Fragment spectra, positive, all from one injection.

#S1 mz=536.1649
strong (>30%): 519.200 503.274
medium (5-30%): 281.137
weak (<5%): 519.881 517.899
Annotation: Tentative composition C26H26F4N3O3S+. A better scan would help confirm this. Some main peaks are unassigned, so the spectrum may be mixed. tR 8 s.

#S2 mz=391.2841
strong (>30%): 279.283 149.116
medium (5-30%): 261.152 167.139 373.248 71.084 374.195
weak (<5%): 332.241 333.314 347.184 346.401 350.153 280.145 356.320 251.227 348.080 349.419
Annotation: Tentative composition C24H39O4+. Some main peaks are unassigned, so the spectrum may be mixed. tR 10 s.

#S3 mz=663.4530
strong (>30%): 495.265 [C30H40O4P+] 551.328 [C34H48O4P+]
medium (5-30%): 607.390 [C38H56O4P+ (loss of C4H8)] 439.203 [C26H32O4P+]
weak (<5%): 663.454 [C42H64O4P+ (precursor)]
Annotation: Likely Tris(2,4-di-tert-butylphenyl)phosphate, CC(C)(C)c1ccc(OP(=O)(Oc2ccc(C(C)(C)C)cc2C(C)(C)C)Oc2ccc(C(C)(C)C)cc2C(C)(C)C)c(C(C)(C)C)c1 (C42H63O4P, [M+H]+). Class: Organic phosphoric acids and derivatives. (p = 0.80). tR 10 s.
Possible structures for C42H63O4P [M+H]+ (probability): 80% Tris(2,4-di-tert-butylphenyl)phosphate, CC(C)(C)c1ccc(OP(=O)(Oc2ccc(C(C)(C)C)cc2C(C)(C)C)Oc2ccc(C(C)(C)C)cc2C(C)(C)C)c(C(C)(C)C)c1; 4% tris(3,5-ditert-butylphenyl) phosphate, CC(C)(C)c1cc(OP(=O)(Oc2cc(C(C)(C)C)cc(C(C)(C)C)c2)Oc2cc(C(C)(C)C)cc(C(C)(C)C)c2)cc(C(C)(C)C)c1; 16% other

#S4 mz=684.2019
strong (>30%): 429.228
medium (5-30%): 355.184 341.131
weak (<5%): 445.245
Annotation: Likely siloxane background ion. A better scan would help confirm this. (p = 0.93). tR 12 s.

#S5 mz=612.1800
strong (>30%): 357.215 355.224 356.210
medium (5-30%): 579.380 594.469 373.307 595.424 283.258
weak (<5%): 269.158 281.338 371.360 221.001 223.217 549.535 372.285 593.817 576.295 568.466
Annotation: Likely siloxane background ion. A better scan would help confirm this. (p = 0.87). tR 14 s.

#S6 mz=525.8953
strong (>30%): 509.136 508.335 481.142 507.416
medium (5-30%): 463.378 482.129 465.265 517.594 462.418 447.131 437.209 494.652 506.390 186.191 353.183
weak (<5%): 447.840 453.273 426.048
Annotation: Likely inorganic or metal-containing ion. A better scan would help confirm this. (p = 0.78). tR 16 s.

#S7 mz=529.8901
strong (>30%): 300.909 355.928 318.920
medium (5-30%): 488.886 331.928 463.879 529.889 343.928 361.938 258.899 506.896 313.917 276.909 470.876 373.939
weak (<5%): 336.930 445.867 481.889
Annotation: Likely inorganic or metal-containing ion. (p = 0.80). tR 16 s.

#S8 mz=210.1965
strong (>30%): 153.138 [C9H17N2+ (loss of C3H7N)]
medium (5-30%): 210.198 [C12H24N3+ (precursor)] 164.958 138.128 [C9H16N+ (loss of C3H8N2)] 164.107 192.138 148.112 98.096 [C6H12N+] 150.091 192.100 167.993
weak (<5%): 193.168 192.066 149.120 128.057 167.118 137.981 102.086
Annotation: C12H24N3+; most likely C12H23N3 as [M+H]+. No structure assigned. A better scan would help confirm this. (p = 0.78). tR 19 s.

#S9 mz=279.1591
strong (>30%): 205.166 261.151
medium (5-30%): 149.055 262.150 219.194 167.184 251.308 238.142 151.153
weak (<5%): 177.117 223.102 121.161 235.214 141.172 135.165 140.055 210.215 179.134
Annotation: Tentative composition C16H23O4+. Some main peaks are unassigned, so the spectrum may be mixed. tR 26 s.

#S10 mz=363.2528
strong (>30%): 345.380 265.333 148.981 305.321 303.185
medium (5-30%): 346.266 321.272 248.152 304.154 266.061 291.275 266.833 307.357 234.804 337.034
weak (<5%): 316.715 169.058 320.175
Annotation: Composition C22H35O4+; not identified further. A better scan would help confirm this. Some main peaks are unassigned, so the spectrum may be mixed. tR 35 s.

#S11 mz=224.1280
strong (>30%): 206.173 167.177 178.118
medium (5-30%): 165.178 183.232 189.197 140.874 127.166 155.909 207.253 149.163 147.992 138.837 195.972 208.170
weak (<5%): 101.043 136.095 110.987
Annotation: Composition C12H18NO3+; not identified further. A better scan would help confirm this. Some main peaks are unassigned, so the spectrum may be mixed. tR 38 s.

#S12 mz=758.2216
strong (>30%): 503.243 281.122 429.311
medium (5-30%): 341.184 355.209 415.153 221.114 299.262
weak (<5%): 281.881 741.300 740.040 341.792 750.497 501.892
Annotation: Likely siloxane background ion. A better scan would help confirm this. (p = 0.93). tR 39 s.

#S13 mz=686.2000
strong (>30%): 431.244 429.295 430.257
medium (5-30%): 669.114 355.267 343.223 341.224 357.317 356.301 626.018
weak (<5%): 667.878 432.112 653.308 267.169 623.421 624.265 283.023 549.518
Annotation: Likely siloxane background ion. A better scan would help confirm this. (p = 0.93). tR 46 s.

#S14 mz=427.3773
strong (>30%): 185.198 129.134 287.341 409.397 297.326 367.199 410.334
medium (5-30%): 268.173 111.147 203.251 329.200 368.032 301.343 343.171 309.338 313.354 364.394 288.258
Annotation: Tentative composition C26H51O4+. A better scan would help confirm this. Some main peaks are unassigned, so the spectrum may be mixed. tR 48 s.

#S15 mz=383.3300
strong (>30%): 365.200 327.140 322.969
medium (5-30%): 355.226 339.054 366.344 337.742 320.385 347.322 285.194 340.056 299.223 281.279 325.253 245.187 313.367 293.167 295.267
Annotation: Tentative composition C27H43O+. A better scan would help confirm this. Some main peaks are unassigned, so the spectrum may be mixed. tR 50 s.

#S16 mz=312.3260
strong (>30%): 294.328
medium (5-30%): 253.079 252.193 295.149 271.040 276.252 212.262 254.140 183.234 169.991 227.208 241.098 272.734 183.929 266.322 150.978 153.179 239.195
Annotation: Tentative composition C20H42NO+. A better scan would help confirm this. tR 52 s.

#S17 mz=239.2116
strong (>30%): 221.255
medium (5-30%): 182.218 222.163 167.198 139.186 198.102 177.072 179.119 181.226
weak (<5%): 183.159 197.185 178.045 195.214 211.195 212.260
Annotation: Composition C14H27N2O+; not identified further. A better scan would help confirm this. Some main peaks are unassigned, so the spectrum may be mixed. tR 53 s.

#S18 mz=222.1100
strong (>30%): 222.112 [C12H16NO3+ (precursor)]
medium (5-30%): 178.122 [C11H16NO+ (loss of CO2)] 119.049 [C8H7O+]
weak (<5%): 163.075 [C10H11O2+ (loss of C2H5NO)] 204.138 161.982 163.039 [C9H7O3+ (loss of C3H9N)] 164.958 91.055 135.045
Annotation: C12H16NO3+; most likely C12H15NO3 as [M+H]+. No structure assigned. (p = 0.87). tR 54 s.

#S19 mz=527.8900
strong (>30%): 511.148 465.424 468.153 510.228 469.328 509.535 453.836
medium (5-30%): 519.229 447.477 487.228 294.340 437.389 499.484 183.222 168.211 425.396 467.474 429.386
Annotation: Likely inorganic or metal-containing ion. A better scan would help confirm this. (p = 0.78). tR 57 s.

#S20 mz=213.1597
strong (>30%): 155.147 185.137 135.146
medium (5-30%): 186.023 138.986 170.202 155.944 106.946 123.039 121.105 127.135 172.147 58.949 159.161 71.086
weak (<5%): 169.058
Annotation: Composition C11H21N2O2+; not identified further. A better scan would help confirm this. Some main peaks are unassigned, so the spectrum may be mixed. tR 59 s.

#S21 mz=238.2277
strong (>30%): 126.128 [C8H16N+] 139.123 [C8H15N2+ (loss of C6H13N)] 238.229 [C14H28N3+ (precursor)]
medium (5-30%): 166.159 [C11H20N+ (loss of C3H8N2)] 116.968 196.988 181.169 [C11H21N2+ (loss of C3H7N)] 214.998 212.935 196.038 154.941 124.112 [C8H14N+] 136.931 117.971 195.185 [C12H23N2+ (loss of C2H5N)]
weak (<5%): 149.059 195.037 213.941
Annotation: Tentative composition C14H28N3+. (p = 0.51). tR 61 s.

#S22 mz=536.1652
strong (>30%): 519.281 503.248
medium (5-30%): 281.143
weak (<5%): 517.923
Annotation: Likely siloxane background ion. A better scan would help confirm this. (p = 0.93). tR 72 s.

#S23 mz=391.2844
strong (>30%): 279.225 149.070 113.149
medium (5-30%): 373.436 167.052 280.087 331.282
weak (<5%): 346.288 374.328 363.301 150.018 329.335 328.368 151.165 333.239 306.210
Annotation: Tentative composition C24H39O4+. A better scan would help confirm this. Some main peaks are unassigned, so the spectrum may be mixed. tR 73 s.

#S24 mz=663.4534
strong (>30%): 495.265 [C30H40O4P+] 551.328 [C34H48O4P+]
medium (5-30%): 607.391 [C38H56O4P+ (loss of C4H8)] 439.203 [C26H32O4P+]
weak (<5%): 663.453 [C42H64O4P+ (precursor)]
Annotation: Likely Tris(2,4-di-tert-butylphenyl)phosphate, CC(C)(C)c1ccc(OP(=O)(Oc2ccc(C(C)(C)C)cc2C(C)(C)C)Oc2ccc(C(C)(C)C)cc2C(C)(C)C)c(C(C)(C)C)c1 (C42H63O4P, [M+H]+). Class: Organic phosphoric acids and derivatives. (p = 0.80). tR 73 s.
Possible structures for C42H63O4P [M+H]+ (probability): 80% Tris(2,4-di-tert-butylphenyl)phosphate, CC(C)(C)c1ccc(OP(=O)(Oc2ccc(C(C)(C)C)cc2C(C)(C)C)Oc2ccc(C(C)(C)C)cc2C(C)(C)C)c(C(C)(C)C)c1; 4% tris(3,5-ditert-butylphenyl) phosphate, CC(C)(C)c1cc(OP(=O)(Oc2cc(C(C)(C)C)cc(C(C)(C)C)c2)Oc2cc(C(C)(C)C)cc(C(C)(C)C)c2)cc(C(C)(C)C)c1; 16% other

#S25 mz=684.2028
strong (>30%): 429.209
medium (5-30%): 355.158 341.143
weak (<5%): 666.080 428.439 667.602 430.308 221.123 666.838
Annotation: Likely siloxane background ion. A better scan would help confirm this. (p = 0.93). tR 75 s.

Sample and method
Organism: Homo sapiens
Mass spectrometer: LTQ Orbitrap Velos
Preparation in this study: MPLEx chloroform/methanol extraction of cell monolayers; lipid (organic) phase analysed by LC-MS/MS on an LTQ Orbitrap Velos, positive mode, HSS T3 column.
Material: primary human airway epithelial cells
Treatment: mock infection
Method: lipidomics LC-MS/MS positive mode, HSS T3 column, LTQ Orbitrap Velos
Time: 48 h
Data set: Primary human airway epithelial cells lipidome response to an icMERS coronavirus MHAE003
